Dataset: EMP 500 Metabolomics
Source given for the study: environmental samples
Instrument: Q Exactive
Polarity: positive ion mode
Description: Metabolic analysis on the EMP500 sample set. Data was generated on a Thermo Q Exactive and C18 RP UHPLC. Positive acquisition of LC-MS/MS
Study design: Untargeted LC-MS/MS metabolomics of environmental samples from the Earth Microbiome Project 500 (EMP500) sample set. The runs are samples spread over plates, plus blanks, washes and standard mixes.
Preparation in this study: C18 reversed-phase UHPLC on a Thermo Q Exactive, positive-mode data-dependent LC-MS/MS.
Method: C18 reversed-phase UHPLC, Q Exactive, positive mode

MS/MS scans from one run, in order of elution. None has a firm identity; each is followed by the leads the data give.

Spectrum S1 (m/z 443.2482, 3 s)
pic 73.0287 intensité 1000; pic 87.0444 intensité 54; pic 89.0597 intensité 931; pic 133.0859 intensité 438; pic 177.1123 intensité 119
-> Ion C19H39O11+, likely [M+H]+ of C19H38O11; structure open. Confidence 0.76.
Peak assignments: m/z 73.0287 C3H5O2+ | m/z 87.0444 C4H7O2+ | m/z 89.0597 C4H9O2+ | m/z 177.1123 C8H17O4+
Ranked candidates for C19H38O11 [M+H]+: O=COCCOCCOCCOCCOCCOCCOCCOCCOCCO (in silico) (17%) | O=C(O)CCOCCOCCOCCOCCOCCOCCOCCOCCO (5%) | not listed (78%)

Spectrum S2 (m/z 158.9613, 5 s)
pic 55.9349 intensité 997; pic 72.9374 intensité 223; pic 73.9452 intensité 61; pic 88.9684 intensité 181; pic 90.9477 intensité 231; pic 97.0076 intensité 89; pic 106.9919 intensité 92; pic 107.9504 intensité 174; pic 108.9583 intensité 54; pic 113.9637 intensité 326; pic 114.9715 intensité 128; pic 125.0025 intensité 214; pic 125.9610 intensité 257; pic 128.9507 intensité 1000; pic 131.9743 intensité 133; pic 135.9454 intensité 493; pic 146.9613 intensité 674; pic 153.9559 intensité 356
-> Reads as inorganic or metal-containing ion. Confidence 0.80.

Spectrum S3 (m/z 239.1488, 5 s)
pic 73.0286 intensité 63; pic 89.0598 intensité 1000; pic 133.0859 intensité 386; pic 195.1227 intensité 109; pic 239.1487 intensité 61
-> [M+H]+ of C10H22O6, probably pentaethylene glycol, OCCOCCOCCOCCOCCO. Likely class: Organooxygen compounds. Confidence 0.87.
Peak assignments: m/z 73.0286 C3H5O2+ (loss of C7H18O4) | m/z 89.0598 C4H9O2+ from *CCOCCO | m/z 195.1227 C8H19O5+ (loss of C2H4O) | m/z 239.1487 C10H23O6+ (precursor)
Ranked candidates for C10H22O6 [M+H]+: pentaethylene glycol, OCCOCCOCCOCCOCCO (87%) | not listed (13%)

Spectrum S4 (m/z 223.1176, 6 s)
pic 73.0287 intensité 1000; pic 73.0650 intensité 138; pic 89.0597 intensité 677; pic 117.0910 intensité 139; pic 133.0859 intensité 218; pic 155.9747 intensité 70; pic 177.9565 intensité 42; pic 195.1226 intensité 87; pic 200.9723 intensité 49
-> [M+H]+ of C9H18O6; a weak lead is 2-[2-[2-(2-hydroxyethoxy)ethoxy]ethoxy]ethyl formate, O=COCCOCCOCCOCCO or something close to it. Likely class: Carboxylic acids and derivatives. Confidence 0.52.
Peak assignments: m/z 73.0287 C3H5O2+ (loss of C6H14O4) | m/z 73.0650 C4H9O+ (loss of C5H10O5) | m/z 89.0597 C4H9O2+ (loss of C5H10O4) | m/z 117.0910 C6H13O2+ (loss of C3H6O4) | m/z 195.1226 C8H19O5+ (loss of CO)
Ranked candidates for C9H18O6 [M+H]+: 2-[2-[2-(2-hydroxyethoxy)ethoxy]ethoxy]ethyl formate, O=COCCOCCOCCOCCO (44%) | not listed (56%)

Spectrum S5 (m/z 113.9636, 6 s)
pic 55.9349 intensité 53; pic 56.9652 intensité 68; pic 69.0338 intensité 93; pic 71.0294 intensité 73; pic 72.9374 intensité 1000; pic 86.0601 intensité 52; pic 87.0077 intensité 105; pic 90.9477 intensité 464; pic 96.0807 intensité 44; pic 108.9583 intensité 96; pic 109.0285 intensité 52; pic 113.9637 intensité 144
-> Reads as iron adduct ion (FeC2H4NO+). Confidence 0.97.

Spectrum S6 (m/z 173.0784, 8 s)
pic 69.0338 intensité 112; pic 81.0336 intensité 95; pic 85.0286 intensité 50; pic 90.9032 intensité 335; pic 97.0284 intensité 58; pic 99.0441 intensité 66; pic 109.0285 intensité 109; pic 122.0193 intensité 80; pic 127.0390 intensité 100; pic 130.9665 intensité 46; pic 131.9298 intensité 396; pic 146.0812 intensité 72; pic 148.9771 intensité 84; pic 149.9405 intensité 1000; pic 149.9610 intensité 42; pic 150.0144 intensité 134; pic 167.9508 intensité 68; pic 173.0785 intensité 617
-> Tentative composition C6H14NaO4+. Some main peaks are unassigned, so the spectrum may be mixed.

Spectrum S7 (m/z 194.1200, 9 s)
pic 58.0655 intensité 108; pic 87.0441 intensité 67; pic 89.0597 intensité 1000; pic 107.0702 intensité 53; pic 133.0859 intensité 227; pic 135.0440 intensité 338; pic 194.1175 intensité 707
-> Ion C11H16NO2+, likely [M+H]+ of C11H15NO2; structure open. Confidence 0.86.
Peak assignments: m/z 58.0655 C3H8N+ (loss of C8H8O2) | m/z 87.0441 C4H7O2+ (loss of C7H9N) | m/z 135.0440 C8H7O2+ (loss of C3H9N) | m/z 194.1175 C11H16NO2+ (precursor)

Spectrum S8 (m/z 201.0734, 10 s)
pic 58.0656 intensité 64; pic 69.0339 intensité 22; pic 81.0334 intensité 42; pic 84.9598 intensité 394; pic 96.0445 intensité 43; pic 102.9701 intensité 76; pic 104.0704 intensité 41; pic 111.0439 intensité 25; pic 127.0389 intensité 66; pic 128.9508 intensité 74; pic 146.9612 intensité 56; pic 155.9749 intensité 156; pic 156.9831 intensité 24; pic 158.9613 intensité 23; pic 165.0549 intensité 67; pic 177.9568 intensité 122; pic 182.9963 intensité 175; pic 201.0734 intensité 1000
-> Reads as inorganic or metal-containing ion. This scan alone may not settle the call. Confidence 0.78.

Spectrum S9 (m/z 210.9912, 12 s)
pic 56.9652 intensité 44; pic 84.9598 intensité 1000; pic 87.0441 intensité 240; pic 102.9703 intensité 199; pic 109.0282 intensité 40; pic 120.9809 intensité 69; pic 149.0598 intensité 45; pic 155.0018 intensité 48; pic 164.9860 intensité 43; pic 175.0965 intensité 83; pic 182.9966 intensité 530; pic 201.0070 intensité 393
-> Losses from the precursor: CO to 182.9966. By mass alone: 87.0441 C4H7O2+.

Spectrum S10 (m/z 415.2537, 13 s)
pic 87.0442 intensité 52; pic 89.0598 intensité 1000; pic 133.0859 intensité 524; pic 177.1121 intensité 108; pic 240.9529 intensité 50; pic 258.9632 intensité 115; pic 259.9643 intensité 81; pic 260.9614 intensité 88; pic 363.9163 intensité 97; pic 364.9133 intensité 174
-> Likely Nonaethylene glycol, OCCOCCOCCOCCOCCOCCOCCOCCOCCO or a close isomer (C18H38O10, [M+H]+). This scan alone may not settle the call. Confidence 0.70.
Peak assignments: m/z 87.0442 C4H7O2+ | m/z 89.0598 C4H9O2+ | m/z 177.1121 C8H17O4+
Ranked candidates for C18H38O10 [M+H]+: Nonaethylene glycol, OCCOCCOCCOCCOCCOCCOCCOCCOCCO (38%) | OCCOCCOCCOCC(COCCO)COCCOCCOCCO (4%) | OCCOCCOCCOCCOCCOCC(O)CCC(CO)(CO)CO (4%) | not listed (54%)

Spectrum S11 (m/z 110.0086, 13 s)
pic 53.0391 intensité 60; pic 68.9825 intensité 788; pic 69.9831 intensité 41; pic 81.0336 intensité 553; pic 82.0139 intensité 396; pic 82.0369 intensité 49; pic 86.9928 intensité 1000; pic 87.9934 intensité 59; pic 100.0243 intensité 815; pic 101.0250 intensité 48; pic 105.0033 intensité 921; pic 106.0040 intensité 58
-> Reads as magnesium adduct ion (MgC3H4NO2+). Confidence 0.96.

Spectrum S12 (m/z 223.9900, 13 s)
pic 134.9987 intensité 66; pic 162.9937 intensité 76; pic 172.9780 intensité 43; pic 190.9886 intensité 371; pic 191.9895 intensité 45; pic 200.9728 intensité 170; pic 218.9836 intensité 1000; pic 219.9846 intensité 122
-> Reads as metal adduct ion. Confidence 0.58.

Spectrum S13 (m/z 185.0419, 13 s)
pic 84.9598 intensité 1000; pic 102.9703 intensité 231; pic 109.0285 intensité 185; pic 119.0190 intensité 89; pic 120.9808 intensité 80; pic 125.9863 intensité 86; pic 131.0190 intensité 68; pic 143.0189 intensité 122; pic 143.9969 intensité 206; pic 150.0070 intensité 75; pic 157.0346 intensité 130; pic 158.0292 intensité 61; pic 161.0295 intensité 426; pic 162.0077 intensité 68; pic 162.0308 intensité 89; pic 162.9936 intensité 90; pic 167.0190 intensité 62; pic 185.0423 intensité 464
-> Tentative composition C6H10NaO5+. This scan alone may not settle the call. Some main peaks are unassigned, so the spectrum may be mixed.

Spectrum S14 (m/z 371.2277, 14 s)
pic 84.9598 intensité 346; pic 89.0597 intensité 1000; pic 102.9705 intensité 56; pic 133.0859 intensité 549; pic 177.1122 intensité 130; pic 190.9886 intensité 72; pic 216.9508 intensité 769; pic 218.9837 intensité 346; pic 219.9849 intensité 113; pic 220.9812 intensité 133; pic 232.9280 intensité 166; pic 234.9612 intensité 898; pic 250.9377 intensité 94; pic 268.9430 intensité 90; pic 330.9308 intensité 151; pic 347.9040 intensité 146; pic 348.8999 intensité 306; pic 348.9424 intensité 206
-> [M+H]+ of C16H34O9; a weak lead is Octaethylene glycol, OCCOCCOCCOCCOCCOCCOCCOCCO or something close to it. Some main peaks are unassigned, so the spectrum may be mixed.

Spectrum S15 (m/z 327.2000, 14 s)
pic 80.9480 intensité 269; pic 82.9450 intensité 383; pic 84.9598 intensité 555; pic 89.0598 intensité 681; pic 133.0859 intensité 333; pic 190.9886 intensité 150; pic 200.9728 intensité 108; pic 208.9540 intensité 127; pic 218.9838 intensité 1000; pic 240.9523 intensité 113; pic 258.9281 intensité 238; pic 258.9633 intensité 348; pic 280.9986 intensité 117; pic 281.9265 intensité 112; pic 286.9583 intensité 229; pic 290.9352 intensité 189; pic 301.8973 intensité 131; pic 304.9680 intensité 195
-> Tentative composition C14H31O8+. This scan alone may not settle the call. Some main peaks are unassigned, so the spectrum may be mixed.

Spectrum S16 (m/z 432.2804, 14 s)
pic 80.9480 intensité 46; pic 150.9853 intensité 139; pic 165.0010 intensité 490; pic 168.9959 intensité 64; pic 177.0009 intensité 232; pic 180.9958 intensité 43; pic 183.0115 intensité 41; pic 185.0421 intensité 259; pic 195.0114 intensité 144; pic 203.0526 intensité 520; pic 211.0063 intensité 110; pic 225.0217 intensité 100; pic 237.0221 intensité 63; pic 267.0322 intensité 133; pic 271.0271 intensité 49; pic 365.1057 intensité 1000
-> Ion formula C18H42NO10+; adduct and structure open. This scan alone may not settle the call. Some main peaks are unassigned, so the spectrum may be mixed.

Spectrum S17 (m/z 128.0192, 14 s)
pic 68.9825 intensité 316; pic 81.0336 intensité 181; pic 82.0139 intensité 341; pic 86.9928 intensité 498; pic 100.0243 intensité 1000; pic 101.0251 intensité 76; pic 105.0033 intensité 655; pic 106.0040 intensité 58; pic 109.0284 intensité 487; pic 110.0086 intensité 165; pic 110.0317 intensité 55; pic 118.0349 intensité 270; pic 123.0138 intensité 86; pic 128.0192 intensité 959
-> Reads as magnesium adduct ion (MgC3H6NO3+). Confidence 0.73.

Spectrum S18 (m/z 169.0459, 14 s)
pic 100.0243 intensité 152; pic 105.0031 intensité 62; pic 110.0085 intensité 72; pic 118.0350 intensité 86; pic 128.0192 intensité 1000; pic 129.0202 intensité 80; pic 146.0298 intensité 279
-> Reads as magnesium adduct ion (MgC5H9N2O3+). Confidence 0.93.

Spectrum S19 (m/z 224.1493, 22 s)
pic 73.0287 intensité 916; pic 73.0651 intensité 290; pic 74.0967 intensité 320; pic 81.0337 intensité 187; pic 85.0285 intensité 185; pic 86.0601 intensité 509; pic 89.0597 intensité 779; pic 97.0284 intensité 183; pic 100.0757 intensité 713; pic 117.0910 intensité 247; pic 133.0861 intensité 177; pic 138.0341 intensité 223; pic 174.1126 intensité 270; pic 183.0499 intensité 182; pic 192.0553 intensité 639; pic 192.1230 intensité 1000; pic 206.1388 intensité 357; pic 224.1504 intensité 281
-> Tentative composition C9H22NO5+. Confidence 0.85.
Peak assignments: m/z 73.0287 C3H5O2+ (loss of C6H17NO3) | m/z 73.0651 C4H9O+ (loss of C5H13NO4) | m/z 74.0967 C4H12N+ (loss of C5H10O5) | m/z 81.0337 C5H5O+ (loss of C4H17NO4) | m/z 85.0285 C4H5O2+ (loss of C5H17NO3) | m/z 86.0601 C4H8NO+ (loss of C5H14O4) | m/z 89.0597 C4H9O2+ (loss of C5H13NO3) | m/z 97.0284 C5H5O2+ (loss of C4H17NO3) | m/z 100.0757 C5H10NO+ (loss of C4H12O4) | m/z 117.0910 C6H13O2+ (loss of C3H9NO3) | m/z 174.1126 C8H16NO3+ (loss of CH6O2) | m/z 192.1230 C8H18NO4+ (loss of CH4O) | m/z 206.1388 C9H20NO4+ (loss of H2O) | m/z 224.1504 C9H22NO5+ (precursor)
Ranked candidates: 5-(3-methoxypropylamino)pentane-1,2,3,4-tetrol, COCCCNCC(O)C(O)C(O)CO as [M+H]+ (4%) | 2-butoxyoxane-3,4,5-triol, CCCCOC1OCC(O)C(O)C1O as [M+NH4]+ (4%) | 2-(2-methylpropoxy)oxane-3,4,5-triol, CC(C)COC1OCC(O)C(O)C1O as [M+NH4]+ (3%) | not listed (89%)

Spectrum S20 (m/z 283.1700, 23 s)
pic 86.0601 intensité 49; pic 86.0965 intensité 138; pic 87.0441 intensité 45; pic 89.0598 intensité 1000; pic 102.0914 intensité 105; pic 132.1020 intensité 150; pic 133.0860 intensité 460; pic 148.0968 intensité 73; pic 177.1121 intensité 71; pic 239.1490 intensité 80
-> By mass alone: 148.0968 C6H14NO3+, 132.1020 C6H14NO2+, 102.0914 C5H12NO+, 89.0598 C4H9O2+, 86.0965 C5H12N+. Commonly read as 89.0598 (polyethylene glycol unit), though other structures fit.

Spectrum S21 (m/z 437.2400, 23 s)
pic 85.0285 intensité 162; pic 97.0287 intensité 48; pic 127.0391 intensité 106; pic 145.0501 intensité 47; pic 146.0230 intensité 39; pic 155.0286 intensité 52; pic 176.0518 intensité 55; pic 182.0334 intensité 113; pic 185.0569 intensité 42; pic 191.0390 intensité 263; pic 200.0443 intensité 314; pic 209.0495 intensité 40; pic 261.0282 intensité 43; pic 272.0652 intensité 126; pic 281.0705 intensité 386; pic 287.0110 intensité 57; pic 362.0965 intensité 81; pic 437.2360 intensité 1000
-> By mass alone: 127.0391 C6H7O3+, 97.0287 C5H5O2+, 85.0285 C4H5O2+.

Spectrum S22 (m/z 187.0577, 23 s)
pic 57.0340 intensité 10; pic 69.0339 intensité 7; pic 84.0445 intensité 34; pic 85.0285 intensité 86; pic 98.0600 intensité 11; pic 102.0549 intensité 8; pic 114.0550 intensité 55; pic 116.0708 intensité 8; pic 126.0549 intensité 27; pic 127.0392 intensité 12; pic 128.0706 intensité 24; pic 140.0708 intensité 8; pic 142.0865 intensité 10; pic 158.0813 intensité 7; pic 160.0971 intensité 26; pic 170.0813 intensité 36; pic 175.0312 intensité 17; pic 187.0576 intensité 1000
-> Ion formula C6H12NaO5+; adduct and structure open. This ion alone may not settle the call.

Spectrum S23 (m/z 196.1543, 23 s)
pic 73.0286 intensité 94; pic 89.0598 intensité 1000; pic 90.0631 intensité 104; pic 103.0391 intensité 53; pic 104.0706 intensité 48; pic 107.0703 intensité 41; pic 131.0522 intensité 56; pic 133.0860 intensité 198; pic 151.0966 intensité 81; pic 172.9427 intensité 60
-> [M+NH4]+ of C8H18O4; a weak lead is 2-[2-(2-Ethoxyethoxy)ethoxy]ethanol, CCOCCOCCOCCO or something close to it. Confidence 0.65.
Peak assignments: m/z 73.0286 C3H5O2+ (loss of C5H17NO2) | m/z 89.0598 C4H9O2+ (loss of C4H13NO2) | m/z 103.0391 C4H7O3+ (loss of C4H15NO) | m/z 107.0703 C4H11O3+ (loss of C4H11NO) | m/z 151.0966 C6H15O4+ (loss of C2H7N)
Ranked candidates for C8H18O4 [M+NH4]+: 2-[2-(2-Ethoxyethoxy)ethoxy]ethanol, CCOCCOCCOCCO (44%) | not listed (56%)

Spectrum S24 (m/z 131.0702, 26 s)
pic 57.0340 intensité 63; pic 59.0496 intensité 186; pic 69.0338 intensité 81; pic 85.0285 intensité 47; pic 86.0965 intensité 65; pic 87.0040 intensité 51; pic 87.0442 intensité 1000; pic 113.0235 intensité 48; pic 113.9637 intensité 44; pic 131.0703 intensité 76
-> Ion C6H11O3+, likely [M+H]+ of C6H10O3; structure open. Confidence 0.82.
Peak assignments: m/z 57.0340 C3H5O+ (loss of C3H6O2) | m/z 59.0496 C3H7O+ (loss of C3H4O2) | m/z 69.0338 C4H5O+ (loss of C2H6O2) | m/z 85.0285 C4H5O2+ (loss of C2H6O) | m/z 87.0442 C4H7O2+ (loss of C2H4O) | m/z 131.0703 C6H11O3+ (precursor)

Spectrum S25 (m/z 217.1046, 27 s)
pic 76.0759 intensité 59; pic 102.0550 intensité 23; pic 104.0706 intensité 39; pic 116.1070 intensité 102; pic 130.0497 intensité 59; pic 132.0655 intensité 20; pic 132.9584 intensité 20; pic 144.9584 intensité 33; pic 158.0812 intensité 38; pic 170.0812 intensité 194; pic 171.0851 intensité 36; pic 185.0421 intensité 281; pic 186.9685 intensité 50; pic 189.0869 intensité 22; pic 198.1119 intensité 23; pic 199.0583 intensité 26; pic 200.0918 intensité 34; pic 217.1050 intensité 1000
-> Tentative composition C9H14N4NaO+. This scan alone may not settle the call.
